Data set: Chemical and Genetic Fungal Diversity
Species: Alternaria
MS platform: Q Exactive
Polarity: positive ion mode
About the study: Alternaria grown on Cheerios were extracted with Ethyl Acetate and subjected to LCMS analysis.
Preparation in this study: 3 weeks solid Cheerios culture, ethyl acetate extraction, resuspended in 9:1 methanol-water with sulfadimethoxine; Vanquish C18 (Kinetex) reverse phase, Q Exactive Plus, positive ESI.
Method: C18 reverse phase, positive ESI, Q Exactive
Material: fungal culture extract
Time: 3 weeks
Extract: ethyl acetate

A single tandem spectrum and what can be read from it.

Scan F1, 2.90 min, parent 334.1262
81.0699 5 C6H9+
120.0575 100 C8H8O+•
123.1169 19 C9H15+
153.0884 6 C7H14NaO2+
165.0886 7 C8H14NaO2+
199.0367 9 C10H8NaO3+
213.0526 5 C11H10NaO3+
216.0877 9 C9H14NO5+
217.0914 13
228.0760 6
254.0789 7
270.0426 27
271.0814 15
272.0891 8 C13H15NNaO4+ (C2H6O2 lost)
288.0527 28
293.0583 38
299.0850 6
302.0998 34 C14H17NNaO5+ (CH4O lost)
303.1032 4
311.0692 12
317.0960 5
334.1270 22 C15H21NNaO6+ (precursor)
What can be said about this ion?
C15H21NNaO6+; most likely C15H21NO6 as [M+Na]+. No structure assigned. (p = 0.77).
Candidates for C15H21NO6 [M+Na]+, with the chance of each: Spirostaphylotrichin X, CCC=C1C=CC(=O)C(O)C12C(=O)N(OC)C(C)(OC)C2O, p=34%; something else, p=66%
